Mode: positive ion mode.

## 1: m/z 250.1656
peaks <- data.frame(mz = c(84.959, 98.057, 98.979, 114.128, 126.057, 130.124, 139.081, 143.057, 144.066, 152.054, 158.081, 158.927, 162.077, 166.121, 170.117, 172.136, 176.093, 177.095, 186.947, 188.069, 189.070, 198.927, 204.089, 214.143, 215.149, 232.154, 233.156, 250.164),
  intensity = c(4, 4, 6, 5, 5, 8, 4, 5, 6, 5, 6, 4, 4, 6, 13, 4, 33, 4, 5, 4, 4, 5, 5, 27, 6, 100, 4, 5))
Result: Candidate ion formulas, none certain: C11H24NO5+ 0.82. Top candidate: [M+H]+ of C11H23NO5. If C11H24NO5+: fragments: 232.154 C11H22NO4+, 176.093 C7H14NO4+, 162.077 C6H12NO4+, 130.124 C7H16NO+, 114.128 C7H16N+. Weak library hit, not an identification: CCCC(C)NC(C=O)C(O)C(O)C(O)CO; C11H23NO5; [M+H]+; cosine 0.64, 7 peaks. tR 0.4 min.

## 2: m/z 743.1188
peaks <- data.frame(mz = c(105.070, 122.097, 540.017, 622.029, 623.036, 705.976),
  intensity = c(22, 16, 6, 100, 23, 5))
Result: Small ions: 122.097 C8H12N+, 105.070 C8H9+. No formula scored well. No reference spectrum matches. tR 0.8 min.

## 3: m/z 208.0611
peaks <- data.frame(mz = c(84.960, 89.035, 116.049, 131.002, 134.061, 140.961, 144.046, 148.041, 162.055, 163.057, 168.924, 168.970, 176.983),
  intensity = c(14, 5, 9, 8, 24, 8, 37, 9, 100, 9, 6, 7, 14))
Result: Ion formula probably C10H10NO4+. This spectrum alone may not be enough to confirm it. tR 1.5 min.
Structure candidates for C10H9NO4 [M+H]+, most likely first: 0.10 2-(7-hydroxy-2-oxo-1,3-dihydroindol-3-yl)acetic acid, O=C(O)CC1C(=O)Nc2c(O)cccc21; 0.03 2-(6-hydroxy-2-oxo-1,3-dihydroindol-3-yl)acetic acid, O=C(O)CC1C(=O)Nc2cc(O)ccc21; 0.87 none of these
Annotated peaks: 134.061 C8H8NO+; 148.041 C8H6NO2+; 162.055 C9H8NO2+

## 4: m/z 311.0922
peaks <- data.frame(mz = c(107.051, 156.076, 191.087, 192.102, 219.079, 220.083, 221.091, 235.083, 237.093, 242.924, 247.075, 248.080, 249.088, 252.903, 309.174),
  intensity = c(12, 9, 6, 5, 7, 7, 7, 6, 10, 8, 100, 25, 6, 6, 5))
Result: Small ions: 107.051 C7H7O+. No formula scored well. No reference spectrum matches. tR 3.5 min.

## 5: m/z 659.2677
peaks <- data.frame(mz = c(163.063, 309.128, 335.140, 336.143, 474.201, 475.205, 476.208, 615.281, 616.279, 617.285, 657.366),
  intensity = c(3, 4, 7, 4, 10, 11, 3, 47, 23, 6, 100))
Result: Composition C33H40N4NaO9+; not identified further. Another ion of the same compound would help confirm this. Much of the strong signal is not assigned to this ion. tR 3.5 min.

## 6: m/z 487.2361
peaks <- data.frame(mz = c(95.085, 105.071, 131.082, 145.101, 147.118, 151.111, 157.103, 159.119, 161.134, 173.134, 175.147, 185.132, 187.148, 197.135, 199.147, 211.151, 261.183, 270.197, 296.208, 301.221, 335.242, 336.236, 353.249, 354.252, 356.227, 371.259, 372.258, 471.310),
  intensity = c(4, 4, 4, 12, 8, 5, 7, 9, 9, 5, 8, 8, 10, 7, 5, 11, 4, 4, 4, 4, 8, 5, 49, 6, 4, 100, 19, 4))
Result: Composition C24H39O8S+; not identified further. Another ion of the same compound would help confirm this. tR 4.5 min.

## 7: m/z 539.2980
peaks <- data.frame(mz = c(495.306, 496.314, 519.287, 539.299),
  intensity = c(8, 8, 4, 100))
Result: Ion formula probably C30H44NaO7+. A better scan would help confirm this. tR 5.3 min.

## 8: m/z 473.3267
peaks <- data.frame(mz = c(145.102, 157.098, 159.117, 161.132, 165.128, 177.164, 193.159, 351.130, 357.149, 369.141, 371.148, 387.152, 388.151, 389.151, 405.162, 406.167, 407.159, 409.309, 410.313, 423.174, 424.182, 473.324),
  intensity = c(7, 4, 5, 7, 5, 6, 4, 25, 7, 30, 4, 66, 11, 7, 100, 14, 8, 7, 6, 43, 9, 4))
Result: Small ions: 159.117 C12H15+, 145.102 C11H13+. No formula scored well. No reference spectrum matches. tR 6.4 min.

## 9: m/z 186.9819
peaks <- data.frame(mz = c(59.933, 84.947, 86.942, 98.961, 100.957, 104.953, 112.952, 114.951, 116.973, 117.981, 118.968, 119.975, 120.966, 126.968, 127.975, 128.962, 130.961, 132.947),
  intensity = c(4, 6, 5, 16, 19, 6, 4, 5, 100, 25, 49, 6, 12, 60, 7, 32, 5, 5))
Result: Reads as inorganic or metal-containing ion. tR 10.6 min.

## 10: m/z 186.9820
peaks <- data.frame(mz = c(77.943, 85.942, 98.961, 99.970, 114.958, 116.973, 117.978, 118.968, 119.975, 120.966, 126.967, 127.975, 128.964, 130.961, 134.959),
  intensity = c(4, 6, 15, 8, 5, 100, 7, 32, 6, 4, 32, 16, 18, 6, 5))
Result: Reads as inorganic or metal-containing ion. tR 11.7 min.

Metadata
Source: Mus musculus
Instrument: maXis
Time: before C21
Material: feces
Genotype: TH-Cre
Treatment: control virus (no DREADD) with C21
Keywords: mouse, enteric nervous system
Accession: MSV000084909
